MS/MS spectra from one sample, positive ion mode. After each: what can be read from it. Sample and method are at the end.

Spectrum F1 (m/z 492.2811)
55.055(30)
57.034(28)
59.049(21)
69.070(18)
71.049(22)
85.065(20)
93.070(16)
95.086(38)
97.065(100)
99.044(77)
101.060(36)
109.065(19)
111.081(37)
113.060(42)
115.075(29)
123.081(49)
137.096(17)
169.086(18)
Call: Formula candidates: C23H42NO10+ 0.88. If right, neutral C23H38O10, [M+NH4]+. Assuming C23H42NO10+: assigned ions: 169.086 C9H13O3+, 115.075 C6H11O2+, 113.060 C6H9O2+, 111.081 C7H11O+, 109.065 C7H9O+, 101.060 C5H9O2+, 99.044 C5H7O2+, 97.065 C6H9O+, 95.086 C7H11+, 93.070 C7H9+, 85.065 C5H9O+, 71.049 C4H7O+, 69.070 C5H9+, 59.049 C3H7O+, 57.034 C3H5O+, 55.055 C4H7+. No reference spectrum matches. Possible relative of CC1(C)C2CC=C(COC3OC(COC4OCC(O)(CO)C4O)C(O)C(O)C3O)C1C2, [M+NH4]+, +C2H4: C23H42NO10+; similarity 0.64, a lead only. RT = 571 s

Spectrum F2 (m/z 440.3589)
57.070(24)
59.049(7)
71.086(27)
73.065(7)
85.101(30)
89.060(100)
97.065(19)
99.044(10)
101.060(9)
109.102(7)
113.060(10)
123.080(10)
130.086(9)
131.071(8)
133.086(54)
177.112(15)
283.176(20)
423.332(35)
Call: [M+NH4]+ of C22H46O7; a weak lead is CCCCCCCCCCOCCOCCOCCOCCOCCOCCO or something close to it. Likely class: Organooxygen compounds. (p = 0.61). RT = 573 s.
Fragment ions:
- 423.332 C22H47O7+ (NH3 lost)
- 283.176 C12H27O7+ (C10H23N lost)
- 177.112 C8H17O4+
- 133.086 C6H13O3+
- 131.071 C6H11O3+
- 113.060 C6H9O2+
- 109.102 C8H13+
- 101.060 C5H9O2+
- 99.044 C5H7O2+
- 97.065 C6H9O+
- 89.060 C4H9O2+
- 85.101 C6H13+
- 73.065 C4H9O+
- 71.086 C5H11+
- 59.049 C3H7O+
- 57.070 C4H9+
Chance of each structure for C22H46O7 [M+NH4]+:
- CCCCCCCCCCOCCOCCOCCOCCOCCOCCO (61%)
- CC(C)CCCCCCCOCCOCCOCCOCCOCCOCCO (6%)
- something else (33%)

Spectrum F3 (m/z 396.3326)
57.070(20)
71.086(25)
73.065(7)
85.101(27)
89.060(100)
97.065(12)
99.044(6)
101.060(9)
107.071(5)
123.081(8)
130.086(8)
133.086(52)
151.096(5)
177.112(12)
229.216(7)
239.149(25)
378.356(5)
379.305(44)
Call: [M+NH4]+ of C20H42O6; a weak lead is 2-[2-[2-[2-(2-decoxyethoxy)ethoxy]ethoxy]ethoxy]ethanol, CCCCCCCCCCOCCOCCOCCOCCOCCO or something close to it. Likely class: Organooxygen compounds. (p = 0.50). RT = 573 s.
Fragment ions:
- 379.305 C20H43O6+ (NH3 lost)
- 239.149 C10H23O6+ (C10H23N lost)
- 177.112 C8H17O4+
- 151.096 C6H15O4+
- 133.086 C6H13O3+
- 107.071 C4H11O3+
- 101.060 C5H9O2+
- 99.044 C5H7O2+
- 97.065 C6H9O+
- 89.060 C4H9O2+
- 85.101 C6H13+
- 73.065 C4H9O+
- 71.086 C5H11+
- 57.070 C4H9+
Chance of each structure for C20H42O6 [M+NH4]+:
- 2-[2-[2-[2-(2-decoxyethoxy)ethoxy]ethoxy]ethoxy]ethanol, CCCCCCCCCCOCCOCCOCCOCCOCCO (50%)
- CCCCC(C)CCCCOCCOCCOCCOCCOCCO (6%)
- CCCCCCC(C)CCOCCOCCOCCOCCOCCO (5%)
- CC(C)CCCCCCCOCCOCCOCCOCCOCCO (4%)
- CCCCCC(C)CCCOCCOCCOCCOCCOCCO (4%)
- something else (31%)

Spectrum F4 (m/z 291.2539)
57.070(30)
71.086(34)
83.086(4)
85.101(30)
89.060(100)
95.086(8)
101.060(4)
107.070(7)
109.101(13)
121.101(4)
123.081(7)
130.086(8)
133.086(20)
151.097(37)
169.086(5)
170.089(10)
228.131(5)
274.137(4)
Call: [M+H]+ of C16H34O4; a weak lead is 2-[2-(2-decoxyethoxy)ethoxy]ethanol, CCCCCCCCCCOCCOCCOCCO or something close to it. Likely class: Organooxygen compounds. (p = 0.52). RT = 574 s.
Fragment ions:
- 151.097 C6H15O4+ (C10H20 lost)
- 109.101 C8H13+ (C8H22O4 lost)
- 107.070 C4H11O3+ (C12H24O lost)
- 95.086 C7H11+ (C9H24O4 lost)
- 85.101 C6H13+
- 71.086 C5H11+
- 57.070 C4H9+
Chance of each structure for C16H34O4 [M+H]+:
- 2-[2-(2-decoxyethoxy)ethoxy]ethanol, CCCCCCCCCCOCCOCCOCCO (52%)
- 2-[2-(2-decan-2-yloxyethoxy)ethoxy]ethanol, CCCCCCCCC(C)OCCOCCOCCO (4%)
- something else (44%)

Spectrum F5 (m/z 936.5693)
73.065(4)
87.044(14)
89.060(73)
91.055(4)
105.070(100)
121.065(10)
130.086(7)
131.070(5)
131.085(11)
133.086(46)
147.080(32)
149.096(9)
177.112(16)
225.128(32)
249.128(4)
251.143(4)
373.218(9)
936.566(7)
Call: Ion formula probably C50H82NO15+. (p = 0.53). RT = 574 s.
Fragment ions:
- 936.566 precursor
- 373.218 C26H29O2+
- 251.143 C18H19O+
- 225.128 C16H17O+
- 177.112 C8H17O4+
- 149.096 C10H13O+
- 147.080 C10H11O+
- 133.086 C6H13O3+
- 131.085 C10H11+
- 131.070 C6H11O3+
- 121.065 C8H9O+
- 105.070 C8H9+
- 91.055 C7H7+
- 89.060 C4H9O2+
- 87.044 C4H7O2+
- 73.065 C4H9O+

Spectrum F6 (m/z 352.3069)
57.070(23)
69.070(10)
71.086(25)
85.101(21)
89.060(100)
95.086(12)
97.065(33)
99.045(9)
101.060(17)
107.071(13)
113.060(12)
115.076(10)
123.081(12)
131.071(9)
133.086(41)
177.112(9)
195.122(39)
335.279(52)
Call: Likely formula C18H38O5 ([M+NH4]+, ion C18H42NO5+). Likely class: Organooxygen compounds. (p = 0.75). RT = 575 s.
Fragment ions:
- 335.279 C18H39O5+ (NH3 lost)
- 195.122 C8H19O5+ (C10H23N lost)
- 131.071 C6H11O3+
- 115.076 C6H11O2+
- 113.060 C6H9O2+
- 107.071 C4H11O3+
- 101.060 C5H9O2+
- 99.045 C5H7O2+
- 97.065 C6H9O+
- 95.086 C7H11+
- 85.101 C6H13+
- 71.086 C5H11+
- 69.070 C5H9+
- 57.070 C4H9+
Chance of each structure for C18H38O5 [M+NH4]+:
- 2-[2-[2-(2-decoxyethoxy)ethoxy]ethoxy]ethanol, CCCCCCCCCCOCCOCCOCCOCCO (48%)
- something else (52%)

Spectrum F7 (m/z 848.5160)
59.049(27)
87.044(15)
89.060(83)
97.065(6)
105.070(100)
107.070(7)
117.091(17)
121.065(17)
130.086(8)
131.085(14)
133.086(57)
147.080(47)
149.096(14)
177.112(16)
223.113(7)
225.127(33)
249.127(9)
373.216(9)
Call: Ion formula probably C46H74NO13+. (p = 0.84). RT = 575 s.
Fragment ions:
- 373.216 C26H29O2+
- 249.127 C18H17O+
- 225.127 C16H17O+
- 223.113 C16H15O+
- 149.096 C10H13O+
- 147.080 C10H11O+
- 131.085 C10H11+
- 121.065 C8H9O+
- 117.091 C6H13O2+
- 107.070 C4H11O3+
- 105.070 C8H9+
- 97.065 C6H9O+
- 87.044 C4H7O2+
- 59.049 C3H7O+
Chance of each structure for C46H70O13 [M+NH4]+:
- CC(OCCOCCOCCOCCOCCOCCOCCOCCOCCOCCOCCOCCOc1ccc(C(C)c2ccccc2)cc1)c1ccccc1 (in silico) (11%)
- something else (89%)

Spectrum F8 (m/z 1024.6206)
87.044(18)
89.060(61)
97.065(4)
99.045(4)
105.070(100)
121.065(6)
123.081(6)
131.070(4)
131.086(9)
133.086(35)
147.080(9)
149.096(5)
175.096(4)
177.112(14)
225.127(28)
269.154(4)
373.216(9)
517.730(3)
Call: Fragments with one fitting formula: 133.086 C6H13O3+, 131.086 C10H11+, 121.065 C8H9O+, 105.070 C8H9+, 89.060 C4H9O2+, 87.044 C4H7O2+. Often a marker: 133.086 (polyethylene glycol unit), 89.060 (polyethylene glycol unit); isomers are possible. Formula: undetermined. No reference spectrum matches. RT = 575 s

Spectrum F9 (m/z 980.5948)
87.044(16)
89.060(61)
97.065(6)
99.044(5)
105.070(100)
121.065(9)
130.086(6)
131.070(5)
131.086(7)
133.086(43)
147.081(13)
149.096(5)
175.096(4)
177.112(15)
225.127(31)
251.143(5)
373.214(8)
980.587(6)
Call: Fragments with one fitting formula: 133.086 C6H13O3+, 131.086 C10H11+, 130.086 C6H12NO2+, 121.065 C8H9O+, 105.070 C8H9+, 97.065 C6H9O+, 89.060 C4H9O2+, 87.044 C4H7O2+. Often a marker: 133.086 (polyethylene glycol unit), 89.060 (polyethylene glycol unit); isomers are possible. Formula: undetermined. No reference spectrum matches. RT = 576 s

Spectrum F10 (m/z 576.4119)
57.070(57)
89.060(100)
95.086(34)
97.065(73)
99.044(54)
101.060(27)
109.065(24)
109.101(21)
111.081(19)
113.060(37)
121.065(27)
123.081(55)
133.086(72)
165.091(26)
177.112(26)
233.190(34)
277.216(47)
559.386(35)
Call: [M+NH4]+ of C30H54O9; a weak lead is Anapoe-X-114, CC(C)(C)CC(C)(C)c1ccc(OCCOCCOCCOCCOCCOCCOCCOCCO)cc1 or something close to it. (p = 0.51). RT = 577 s.
Fragment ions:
- 559.386 C30H55O9+ (NH3 lost)
- 277.216 C18H29O2+
- 233.190 C16H25O+
- 177.112 C8H17O4+
- 165.091 C10H13O2+
- 133.086 C6H13O3+
- 121.065 C8H9O+
- 113.060 C6H9O2+
- 111.081 C7H11O+
- 109.101 C8H13+
- 109.065 C7H9O+
- 101.060 C5H9O2+
- 99.044 C5H7O2+
- 97.065 C6H9O+
- 95.086 C7H11+
- 89.060 C4H9O2+
- 57.070 C4H9+
Chance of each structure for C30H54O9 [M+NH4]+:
- Anapoe-X-114, CC(C)(C)CC(C)(C)c1ccc(OCCOCCOCCOCCOCCOCCOCCOCCO)cc1 (35%)
- CCCCCCCCc1ccc(OCCOCCOCCOCCOCCOCCOCCOCCO)cc1 (5%)
- something else (60%)

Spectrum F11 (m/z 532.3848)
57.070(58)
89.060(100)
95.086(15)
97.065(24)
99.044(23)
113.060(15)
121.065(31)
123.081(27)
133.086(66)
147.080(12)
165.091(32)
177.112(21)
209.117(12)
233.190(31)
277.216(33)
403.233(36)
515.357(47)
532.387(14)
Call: Ion formula probably C28H54NO8+. (p = 0.83). RT = 577 s.
Fragment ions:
- 532.387 precursor
- 515.357 C28H51O8+ (NH3 lost)
- 403.233 C20H35O8+ (C8H19N lost)
- 277.216 C18H29O2+
- 233.190 C16H25O+
- 209.117 C12H17O3+
- 165.091 C10H13O2+
- 147.080 C10H11O+
- 121.065 C8H9O+
- 113.060 C6H9O2+
- 99.044 C5H7O2+
- 97.065 C6H9O+
- 95.086 C7H11+
- 57.070 C4H9+

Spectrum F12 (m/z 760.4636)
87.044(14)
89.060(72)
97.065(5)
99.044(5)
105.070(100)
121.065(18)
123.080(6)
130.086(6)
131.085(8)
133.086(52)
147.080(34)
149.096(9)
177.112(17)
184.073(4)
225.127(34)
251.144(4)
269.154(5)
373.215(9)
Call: Fragments with one fitting formula: 149.096 C10H13O+, 133.086 C6H13O3+, 131.085 C10H11+, 130.086 C6H12NO2+, 121.065 C8H9O+, 105.070 C8H9+, 97.065 C6H9O+, 89.060 C4H9O2+, 87.044 C4H7O2+. Often a marker: 133.086 (polyethylene glycol unit), 89.060 (polyethylene glycol unit); isomers are possible. Formula: undetermined. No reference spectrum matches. RT = 578 s

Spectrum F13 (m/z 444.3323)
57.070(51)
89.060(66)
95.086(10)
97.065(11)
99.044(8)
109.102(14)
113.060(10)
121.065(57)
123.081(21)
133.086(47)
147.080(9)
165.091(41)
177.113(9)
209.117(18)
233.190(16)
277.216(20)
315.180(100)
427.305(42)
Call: Likely CC(C)(C)CC(C)(C)c1ccc(OCCOCCOCCOCCOCCO)cc1 (C24H42O6, [M+NH4]+). Likely class: Benzene and substituted derivatives. (p = 0.75). RT = 578 s.
Fragment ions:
- 427.305 C24H43O6+ (NH3 lost)
- 315.180 C16H27O6+ from *c1ccc(OCCOCCOCCOCCOCCO)cc1
- 233.190 C16H25O+ from *CCOc1ccc(C(C)(C)CC(C)(C)C)cc1
- 209.117 C12H17O3+
- 165.091 C10H13O2+
- 147.080 C10H11O+
- 121.065 C8H9O+
- 113.060 C6H9O2+
- 109.102 C8H13+
- 99.044 C5H7O2+
- 97.065 C6H9O+
- 95.086 C7H11+
- 57.070 C4H9+ from *C(C)(C)C
Chance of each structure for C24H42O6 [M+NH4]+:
- CC(C)(C)CC(C)(C)c1ccc(OCCOCCOCCOCCOCCO)cc1 (75%)
- something else (25%)

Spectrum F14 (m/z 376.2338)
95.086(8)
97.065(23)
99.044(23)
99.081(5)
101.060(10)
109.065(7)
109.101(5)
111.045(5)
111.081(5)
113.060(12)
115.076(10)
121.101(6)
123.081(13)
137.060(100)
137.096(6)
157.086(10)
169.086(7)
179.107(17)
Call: Likely formula C18H30O7 ([M+NH4]+, ion C18H34NO7+). A better scan would help confirm this. (p = 0.74). RT = 578 s.
Fragment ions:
- 179.107 C11H15O2+ (C7H19NO5 lost)
- 169.086 C9H13O3+
- 157.086 C8H13O3+
- 137.060 C8H9O2+
- 115.076 C6H11O2+
- 113.060 C6H9O2+
- 111.081 C7H11O+
- 111.045 C6H7O2+
- 109.101 C8H13+
- 109.065 C7H9O+
- 101.060 C5H9O2+
- 99.081 C6H11O+
- 99.044 C5H7O2+
- 97.065 C6H9O+
- 95.086 C7H11+
Chance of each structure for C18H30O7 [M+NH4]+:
- 9-[(8-carboxyoctanoyl)oxy]-9-oxononanoic acid, O=C(O)CCCCCCCC(=O)OC(=O)CCCCCCCC(=O)O (32%)
- CC(C)(CCCC(=O)O)CC(=O)OC(=O)CC(C)(C)CCCC(=O)O (4%)
- O=C(O)CCCCCCCCC(=O)OC(=O)CCCCCCC(=O)O (in silico) (3%)
- CC(C)CC(CCC(=O)O)C(=O)OC(=O)C(CCC(=O)O)CC(C)C (3%)
- something else (58%)

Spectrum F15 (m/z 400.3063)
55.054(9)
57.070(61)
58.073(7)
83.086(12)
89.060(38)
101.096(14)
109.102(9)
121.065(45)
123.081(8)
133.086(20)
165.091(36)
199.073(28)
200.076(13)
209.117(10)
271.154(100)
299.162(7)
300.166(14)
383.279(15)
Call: [M+NH4]+ of C22H38O5; a weak lead is Triton X-45(n=4), CC(C)(C)CC(C)(C)c1ccc(OCCOCCOCCOCCO)cc1 or something close to it. (p = 0.50). RT = 579 s.
Fragment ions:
- 383.279 C22H39O5+ (NH3 lost)
- 271.154 C14H23O5+ (C8H19N lost)
- 209.117 C12H17O3+ (C10H25NO2 lost)
- 165.091 C10H13O2+
- 121.065 C8H9O+
- 109.102 C8H13+
- 101.096 C6H13O+
- 83.086 C6H11+
- 57.070 C4H9+
- 55.054 C4H7+
Chance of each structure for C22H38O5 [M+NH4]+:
- Triton X-45(n=4), CC(C)(C)CC(C)(C)c1ccc(OCCOCCOCCOCCO)cc1 (34%)
- something else (66%)

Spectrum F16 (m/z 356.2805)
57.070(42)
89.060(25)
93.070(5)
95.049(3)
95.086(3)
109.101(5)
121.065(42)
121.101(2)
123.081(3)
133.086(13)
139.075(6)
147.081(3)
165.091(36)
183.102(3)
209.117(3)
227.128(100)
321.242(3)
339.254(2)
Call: Likely CC(C)(C)CC(C)(C)c1ccc(OCCOCCOCCO)cc1 (C20H34O4, [M+NH4]+). Likely class: Benzene and substituted derivatives. (p = 0.72). RT = 579 s.
Fragment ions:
- 227.128 C12H19O4+ from *c1ccc(OCCOCCOCCO)cc1
- 165.091 C10H13O2+ (C10H25NO2 lost)
- 139.075 C8H11O2+
- 121.065 C8H9O+
- 109.101 C8H13+
- 93.070 C7H9+
- 57.070 C4H9+ from *C(C)(C)C
Chance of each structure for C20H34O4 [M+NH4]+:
- CC(C)(C)CC(C)(C)c1ccc(OCCOCCOCCO)cc1 (72%)
- something else (28%)

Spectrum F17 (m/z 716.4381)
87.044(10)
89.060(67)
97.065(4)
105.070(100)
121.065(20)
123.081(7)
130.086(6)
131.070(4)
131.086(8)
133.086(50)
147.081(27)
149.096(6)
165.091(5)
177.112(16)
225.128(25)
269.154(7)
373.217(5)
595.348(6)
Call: Ion formula probably C40H62NO10+. (p = 0.57). RT = 579 s.
Fragment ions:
- 595.348 C32H51O10+ (C8H11N lost)
- 373.217 C26H29O2+
- 269.154 C18H21O2+
- 225.128 C16H17O+
- 165.091 C10H13O2+
- 149.096 C10H13O+
- 147.081 C10H11O+
- 131.086 C10H11+
- 131.070 C6H11O3+
- 121.065 C8H9O+
- 105.070 C8H9+
- 97.065 C6H9O+
- 87.044 C4H7O2+

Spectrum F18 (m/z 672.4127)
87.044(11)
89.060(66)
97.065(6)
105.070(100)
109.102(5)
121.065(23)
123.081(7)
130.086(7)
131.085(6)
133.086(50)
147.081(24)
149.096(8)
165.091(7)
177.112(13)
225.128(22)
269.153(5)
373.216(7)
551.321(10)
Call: Fragments with one fitting formula: 149.096 C10H13O+, 133.086 C6H13O3+, 131.085 C10H11+, 130.086 C6H12NO2+, 121.065 C8H9O+, 109.102 C8H13+, 105.070 C8H9+, 97.065 C6H9O+, 89.060 C4H9O2+, 87.044 C4H7O2+. Often a marker: 133.086 (polyethylene glycol unit), 89.060 (polyethylene glycol unit); isomers are possible. Formula candidates: C38H58NO9+ 0.46. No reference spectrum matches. RT = 580 s

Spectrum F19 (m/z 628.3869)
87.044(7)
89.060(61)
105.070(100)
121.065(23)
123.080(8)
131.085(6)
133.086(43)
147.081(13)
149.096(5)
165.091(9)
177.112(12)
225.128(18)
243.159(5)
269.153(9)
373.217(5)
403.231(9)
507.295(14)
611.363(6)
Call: Fragments with one fitting formula: 133.086 C6H13O3+, 131.085 C10H11+, 121.065 C8H9O+, 105.070 C8H9+, 89.060 C4H9O2+, 87.044 C4H7O2+. Often a marker: 133.086 (polyethylene glycol unit), 89.060 (polyethylene glycol unit); isomers are possible. Formula candidates: C36H54NO8+ 0.48. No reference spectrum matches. RT = 582 s

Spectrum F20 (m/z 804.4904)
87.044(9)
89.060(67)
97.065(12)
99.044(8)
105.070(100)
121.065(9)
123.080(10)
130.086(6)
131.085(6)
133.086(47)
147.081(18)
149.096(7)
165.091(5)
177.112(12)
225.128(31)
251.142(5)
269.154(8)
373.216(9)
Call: Ion formula probably C44H70NO12+. (p = 0.76). RT = 582 s.
Fragment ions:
- 373.216 C26H29O2+
- 269.154 C18H21O2+
- 251.142 C18H19O+
- 225.128 C16H17O+
- 165.091 C10H13O2+
- 149.096 C10H13O+
- 147.081 C10H11O+
- 131.085 C10H11+
- 121.065 C8H9O+
- 105.070 C8H9+
- 99.044 C5H7O2+
- 97.065 C6H9O+
- 87.044 C4H7O2+

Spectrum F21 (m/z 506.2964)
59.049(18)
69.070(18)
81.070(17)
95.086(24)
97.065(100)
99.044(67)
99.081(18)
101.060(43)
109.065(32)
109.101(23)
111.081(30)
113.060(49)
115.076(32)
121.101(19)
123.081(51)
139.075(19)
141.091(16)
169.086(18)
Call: Formula candidates: C24H44NO10+ 0.83; C28H44NO5S+ 0.12. If right, neutral C24H40O10, [M+NH4]+. Assuming C24H44NO10+: peaks explained: 169.086 C9H13O3+, 141.091 C8H13O2+, 139.075 C8H11O2+, 115.076 C6H11O2+, 113.060 C6H9O2+, 111.081 C7H11O+, 109.101 C8H13+, 109.065 C7H9O+, 101.060 C5H9O2+, 99.081 C6H11O+, 99.044 C5H7O2+, 97.065 C6H9O+, 95.086 C7H11+, 81.070 C6H9+, 69.070 C5H9+, 59.049 C3H7O+. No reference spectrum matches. RT = 583 s

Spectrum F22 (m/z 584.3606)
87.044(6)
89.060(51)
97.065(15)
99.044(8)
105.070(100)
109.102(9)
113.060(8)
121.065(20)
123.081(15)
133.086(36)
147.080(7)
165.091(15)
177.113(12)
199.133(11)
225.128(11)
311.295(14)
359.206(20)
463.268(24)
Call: Fragments with one fitting formula: 121.065 C8H9O+, 113.060 C6H9O2+, 109.102 C8H13+, 105.070 C8H9+, 99.044 C5H7O2+, 97.065 C6H9O+, 89.060 C4H9O2+, 87.044 C4H7O2+. Often a marker: 89.060 (polyethylene glycol unit); isomers are possible. Formula candidates: C34H50NO7+ 0.49; C31H54NO7S+ 0.11. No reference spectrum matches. RT = 585 s

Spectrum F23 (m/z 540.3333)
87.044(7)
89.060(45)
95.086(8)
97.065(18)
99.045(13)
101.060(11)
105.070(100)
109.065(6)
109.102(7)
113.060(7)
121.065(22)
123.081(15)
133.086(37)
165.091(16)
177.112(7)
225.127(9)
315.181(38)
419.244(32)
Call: Fragments with one fitting formula: 133.086 C6H13O3+, 121.065 C8H9O+, 113.060 C6H9O2+, 109.102 C8H13+, 109.065 C7H9O+, 105.070 C8H9+, 101.060 C5H9O2+, 99.045 C5H7O2+, 97.065 C6H9O+, 95.086 C7H11+, 89.060 C4H9O2+, 87.044 C4H7O2+. Often a marker: 133.086 (polyethylene glycol unit), 89.060 (polyethylene glycol unit); isomers are possible. Formula: undetermined. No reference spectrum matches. RT = 585 s

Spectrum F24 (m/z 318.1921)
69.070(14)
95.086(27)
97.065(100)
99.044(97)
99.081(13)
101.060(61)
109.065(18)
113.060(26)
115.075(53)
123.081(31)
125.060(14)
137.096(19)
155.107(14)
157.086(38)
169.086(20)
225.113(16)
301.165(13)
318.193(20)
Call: Likely formula C15H24O6 ([M+NH4]+, ion C15H28NO6+). (p = 0.87). RT = 586 s.
Fragment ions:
- 318.193 precursor
- 301.165 C15H25O6+ (NH3 lost)
- 225.113 C12H17O4+ (C3H11NO2 lost)
- 169.086 C9H13O3+ (C6H15NO3 lost)
- 157.086 C8H13O3+ (C7H15NO3 lost)
- 155.107 C9H15O2+ (C6H13NO4 lost)
- 125.060 C7H9O2+ (C8H19NO4 lost)
- 115.075 C6H11O2+
- 113.060 C6H9O2+
- 109.065 C7H9O+
- 101.060 C5H9O2+
- 99.081 C6H11O+
- 99.044 C5H7O2+
- 97.065 C6H9O+
- 95.086 C7H11+
- 69.070 C5H9+

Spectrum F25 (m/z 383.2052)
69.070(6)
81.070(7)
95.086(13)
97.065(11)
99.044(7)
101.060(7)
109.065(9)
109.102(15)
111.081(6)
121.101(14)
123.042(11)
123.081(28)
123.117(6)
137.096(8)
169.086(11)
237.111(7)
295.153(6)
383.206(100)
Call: Fragments with one fitting formula: 123.117 C9H15+, 111.081 C7H11O+, 109.102 C8H13+, 109.065 C7H9O+, 101.060 C5H9O2+, 99.044 C5H7O2+, 97.065 C6H9O+, 95.086 C7H11+, 81.070 C6H9+, 69.070 C5H9+. Formula: undetermined. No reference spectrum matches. RT = 588 s

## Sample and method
Mass spectrometer: Q Exactive
Method: positive mode, Q Exactive, MS2 DDA
Run type: blank
Title: DOM LCMS Interlab Ring Trial - Lab 2
